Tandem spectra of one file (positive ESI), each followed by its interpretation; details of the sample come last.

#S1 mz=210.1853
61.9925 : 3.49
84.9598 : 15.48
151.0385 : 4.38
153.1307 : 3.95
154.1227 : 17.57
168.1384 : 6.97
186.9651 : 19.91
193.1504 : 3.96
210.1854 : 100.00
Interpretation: Tentative composition C13H24NO+. A better scan would help confirm this. It comes off at 4.3 min.

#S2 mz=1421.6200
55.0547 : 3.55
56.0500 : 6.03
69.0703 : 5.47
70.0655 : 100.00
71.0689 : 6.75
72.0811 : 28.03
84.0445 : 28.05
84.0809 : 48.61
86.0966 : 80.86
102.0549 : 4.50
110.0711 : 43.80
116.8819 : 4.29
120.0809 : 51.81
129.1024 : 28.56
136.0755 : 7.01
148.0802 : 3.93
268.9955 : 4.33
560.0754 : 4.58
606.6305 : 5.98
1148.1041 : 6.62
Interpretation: [M+H]+ of C65H92N14O18S2; a weak lead is Edotreotide, CC(O)C(CO)NC(=O)C1CSSCC(NC(=O)C(Cc2ccccc2)NC(=O)CN2CCN(CC(=O)O)CCN(CC(=O)O)CCN(CC(=O)O)CC2)C(=O)NC(Cc2ccc(O)cc2)C(=O)NC(Cc2c[nH]c3ccccc23)C(=O)NC(CCCCN)C(=O)NC(C(C)O)C(=O)N1 or something close to it. Confidence 0.52. It comes off at 4.5 min.
Ranked candidates for C65H92N14O18S2 [M+H]+: Edotreotide, CC(O)C(CO)NC(=O)C1CSSCC(NC(=O)C(Cc2ccccc2)NC(=O)CN2CCN(CC(=O)O)CCN(CC(=O)O)CCN(CC(=O)O)CC2)C(=O)NC(Cc2ccc(O)cc2)C(=O)NC(Cc2c[nH]c3ccccc23)C(=O)NC(CCCCN)C(=O)NC(C(C)O)C(=O)N1 0.52; something else 0.48
Fragment ions: 136.0755 = C8H10NO+; 129.1024 = C6H13N2O+; 120.0809 = C8H10N+; 110.0711 = C5H8N3+; 102.0549 = C4H8NO2+; 86.0966 = C5H12N+; 84.0809 = C5H10N+; 84.0445 = C4H6NO+; 72.0811 = C4H10N+; 70.0655 = C4H8N+; 69.0703 = C5H9+; 56.0500 = C3H6N+

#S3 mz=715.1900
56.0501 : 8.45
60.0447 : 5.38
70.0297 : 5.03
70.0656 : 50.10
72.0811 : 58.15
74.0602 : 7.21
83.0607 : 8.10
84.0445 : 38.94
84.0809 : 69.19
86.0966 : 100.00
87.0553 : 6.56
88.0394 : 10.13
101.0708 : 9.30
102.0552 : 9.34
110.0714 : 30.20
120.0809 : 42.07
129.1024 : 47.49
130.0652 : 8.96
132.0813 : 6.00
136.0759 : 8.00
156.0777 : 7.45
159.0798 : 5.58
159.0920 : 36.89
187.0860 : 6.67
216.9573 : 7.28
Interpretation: Low-mass fragments fit 159.0920 C10H11N2+, 136.0759 C8H10NO+, 132.0813 C9H10N+, 130.0652 C9H8N+, 129.1024 C6H13N2O+, 120.0809 C8H10N+, 110.0714 C5H8N3+, 102.0552 C4H8NO2+, 101.0708 C4H9N2O+, 88.0394 C3H6NO2+, 87.0553 C3H7N2O+, 86.0966 C5H12N+, 84.0809 C5H10N+, 84.0445 C4H6NO+, 83.0607 C4H7N2+, 74.0602 C3H8NO+, 72.0811 C4H10N+, 70.0656 C4H8N+, 60.0447 C2H6NO+, 56.0501 C3H6N+. Possible markers: 159.0920 (tryptophan immonium), 120.0809 (phenylalanine immonium), 110.0714 (histidine immonium). It comes off at 4.8 min.

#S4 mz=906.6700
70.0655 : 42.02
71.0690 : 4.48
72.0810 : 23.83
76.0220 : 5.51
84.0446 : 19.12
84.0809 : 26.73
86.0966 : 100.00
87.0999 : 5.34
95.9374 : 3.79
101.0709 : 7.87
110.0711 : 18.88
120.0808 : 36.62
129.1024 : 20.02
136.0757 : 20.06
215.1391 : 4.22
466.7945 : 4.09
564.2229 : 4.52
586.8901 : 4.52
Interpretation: Low-mass fragments fit 136.0757 C8H10NO+, 129.1024 C6H13N2O+, 120.0808 C8H10N+, 110.0711 C5H8N3+, 101.0709 C4H9N2O+, 86.0966 C5H12N+, 84.0809 C5H10N+, 84.0446 C4H6NO+, 72.0810 C4H10N+, 70.0655 C4H8N+. Possible markers: 136.0757 (tyrosine immonium), 120.0808 (phenylalanine immonium), 110.0711 (histidine immonium). It comes off at 5.2 min.

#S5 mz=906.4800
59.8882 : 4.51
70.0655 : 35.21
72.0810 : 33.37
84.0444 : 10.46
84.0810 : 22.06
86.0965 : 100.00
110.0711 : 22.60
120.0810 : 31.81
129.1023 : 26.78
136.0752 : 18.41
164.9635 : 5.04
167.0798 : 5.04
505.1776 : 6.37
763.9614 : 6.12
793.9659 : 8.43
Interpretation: Low-mass fragments fit 129.1023 C6H13N2O+, 120.0810 C8H10N+, 110.0711 C5H8N3+, 86.0965 C5H12N+, 84.0810 C5H10N+, 84.0444 C4H6NO+, 72.0810 C4H10N+, 70.0655 C4H8N+. Possible markers: 120.0810 (phenylalanine immonium), 110.0711 (histidine immonium), 86.0965 (leucine or isoleucine immonium). It comes off at 5.3 min.

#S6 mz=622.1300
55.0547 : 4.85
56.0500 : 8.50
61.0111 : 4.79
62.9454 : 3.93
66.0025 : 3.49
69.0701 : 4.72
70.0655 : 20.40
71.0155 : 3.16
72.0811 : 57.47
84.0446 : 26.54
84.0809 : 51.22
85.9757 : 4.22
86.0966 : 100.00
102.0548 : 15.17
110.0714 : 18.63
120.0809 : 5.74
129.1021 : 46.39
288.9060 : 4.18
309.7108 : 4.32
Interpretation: Low-mass fragments fit 120.0809 C8H10N+, 110.0714 C5H8N3+, 102.0548 C4H8NO2+, 86.0966 C5H12N+, 84.0809 C5H10N+, 84.0446 C4H6NO+, 72.0811 C4H10N+, 70.0655 C4H8N+, 56.0500 C3H6N+. Possible markers: 110.0714 (histidine immonium), 86.0966 (leucine or isoleucine immonium), 84.0809 (lysine or pipecolate immonium). It comes off at 5.4 min.

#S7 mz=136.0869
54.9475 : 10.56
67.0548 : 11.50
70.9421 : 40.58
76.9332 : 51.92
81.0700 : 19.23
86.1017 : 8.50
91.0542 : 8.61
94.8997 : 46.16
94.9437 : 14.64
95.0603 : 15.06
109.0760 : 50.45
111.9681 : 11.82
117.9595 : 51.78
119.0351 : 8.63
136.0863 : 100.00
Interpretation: Ion formula C7H10N3+; adduct and structure open. It comes off at 6.7 min.

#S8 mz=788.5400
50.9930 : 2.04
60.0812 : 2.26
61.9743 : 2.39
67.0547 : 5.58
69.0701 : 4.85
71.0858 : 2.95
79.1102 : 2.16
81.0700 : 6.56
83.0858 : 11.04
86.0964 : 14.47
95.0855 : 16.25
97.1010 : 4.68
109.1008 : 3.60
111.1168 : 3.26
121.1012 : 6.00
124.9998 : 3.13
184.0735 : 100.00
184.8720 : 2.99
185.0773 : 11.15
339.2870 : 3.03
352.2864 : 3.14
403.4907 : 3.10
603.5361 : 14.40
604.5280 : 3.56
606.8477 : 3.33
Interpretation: Probably PS 36:2, C42H78NO10P, as [M+H]+. Confidence 0.82. It comes off at 8.0 min.
Fragment ions: 603.5361 = C39H71O4+; 184.0735 = C5H15NO4P+; 121.1012 = C9H13+; 97.1010 = C7H13+; 95.0855 = C7H11+; 86.0964 = C5H12N+; 83.0858 = C6H11+; 81.0700 = C6H9+; 69.0701 = C5H9+; 67.0547 = C5H7+

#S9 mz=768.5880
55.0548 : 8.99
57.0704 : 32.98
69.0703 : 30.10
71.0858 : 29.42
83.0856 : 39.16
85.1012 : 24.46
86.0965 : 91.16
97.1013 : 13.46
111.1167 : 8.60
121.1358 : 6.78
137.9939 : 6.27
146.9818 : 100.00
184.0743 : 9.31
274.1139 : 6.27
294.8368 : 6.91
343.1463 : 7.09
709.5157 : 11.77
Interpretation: Tentative composition C42H84NNaO7P+. Confidence 0.85. It comes off at 8.2 min.
Fragment ions: 709.5157 = C39H75NaO7P+ (C3H9N lost); 146.9818 = C2H5NaO4P+; 111.1167 = C8H15+; 97.1013 = C7H13+; 86.0965 = C5H12N+; 85.1012 = C6H13+; 83.0856 = C6H11+; 71.0858 = C5H11+; 69.0703 = C5H9+; 57.0704 = C4H9+; 55.0548 = C4H7+

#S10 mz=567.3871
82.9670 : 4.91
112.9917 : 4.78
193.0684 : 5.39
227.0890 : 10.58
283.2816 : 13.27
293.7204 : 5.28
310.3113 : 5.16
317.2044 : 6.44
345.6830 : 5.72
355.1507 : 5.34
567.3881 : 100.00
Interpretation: Tentative composition C30H56NaO8+. A better scan would help confirm this. It comes off at 8.7 min.

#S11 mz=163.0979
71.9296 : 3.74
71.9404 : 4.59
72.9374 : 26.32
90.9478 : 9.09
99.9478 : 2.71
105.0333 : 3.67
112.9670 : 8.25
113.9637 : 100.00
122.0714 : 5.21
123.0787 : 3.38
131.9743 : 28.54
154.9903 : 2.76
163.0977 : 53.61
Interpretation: Tentative composition C8H11N4+. This spectrum alone may not be enough to confirm it. Much of the strong signal is not assigned to this ion. It comes off at 8.9 min.

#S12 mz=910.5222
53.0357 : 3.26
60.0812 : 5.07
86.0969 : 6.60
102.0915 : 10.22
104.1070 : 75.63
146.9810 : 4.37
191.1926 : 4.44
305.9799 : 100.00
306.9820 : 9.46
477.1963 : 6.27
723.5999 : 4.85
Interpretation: Low-mass fragments fit 104.1070 C5H14NO+, 102.0915 C5H12NO+, 86.0969 C5H12N+, 60.0812 C3H10N+. Possible markers: 104.1070 (choline). It comes off at 11.7 min.

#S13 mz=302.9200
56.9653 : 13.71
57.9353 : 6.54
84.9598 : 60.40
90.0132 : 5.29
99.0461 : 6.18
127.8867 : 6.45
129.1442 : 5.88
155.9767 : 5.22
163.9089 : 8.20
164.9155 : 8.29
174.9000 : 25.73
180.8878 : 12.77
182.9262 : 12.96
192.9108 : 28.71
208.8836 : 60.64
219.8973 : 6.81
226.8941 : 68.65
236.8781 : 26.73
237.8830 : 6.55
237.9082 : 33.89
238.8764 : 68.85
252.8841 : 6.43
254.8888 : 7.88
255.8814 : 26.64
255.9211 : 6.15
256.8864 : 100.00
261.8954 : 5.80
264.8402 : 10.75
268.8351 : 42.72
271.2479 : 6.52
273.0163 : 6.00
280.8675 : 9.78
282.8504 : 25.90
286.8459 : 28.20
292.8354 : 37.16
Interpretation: Likely inorganic or metal-containing ion. Confidence 0.80. It comes off at 12.0 min.

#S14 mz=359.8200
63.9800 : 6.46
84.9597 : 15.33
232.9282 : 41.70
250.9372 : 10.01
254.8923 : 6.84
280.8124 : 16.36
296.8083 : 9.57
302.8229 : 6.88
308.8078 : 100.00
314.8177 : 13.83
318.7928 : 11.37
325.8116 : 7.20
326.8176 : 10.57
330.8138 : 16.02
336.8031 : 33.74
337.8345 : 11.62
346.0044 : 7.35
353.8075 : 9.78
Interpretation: Likely inorganic or metal-containing ion. Confidence 0.80. It comes off at 12.1 min.

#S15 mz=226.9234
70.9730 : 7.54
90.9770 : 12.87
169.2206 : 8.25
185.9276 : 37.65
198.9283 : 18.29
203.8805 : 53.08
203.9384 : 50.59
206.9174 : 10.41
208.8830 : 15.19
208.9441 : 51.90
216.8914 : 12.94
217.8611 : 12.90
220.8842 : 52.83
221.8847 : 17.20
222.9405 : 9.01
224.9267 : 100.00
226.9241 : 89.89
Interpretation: Likely inorganic or metal-containing ion. Confidence 0.80. It comes off at 12.3 min.

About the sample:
Organism or sample type: Mus musculus
Mass spectrometer: Q Exactive
Preparation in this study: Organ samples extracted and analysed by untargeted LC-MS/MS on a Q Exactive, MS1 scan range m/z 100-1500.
Sex: female
Title: ABX 3D Mouse Plates 22-28
Keywords: 3DMouse
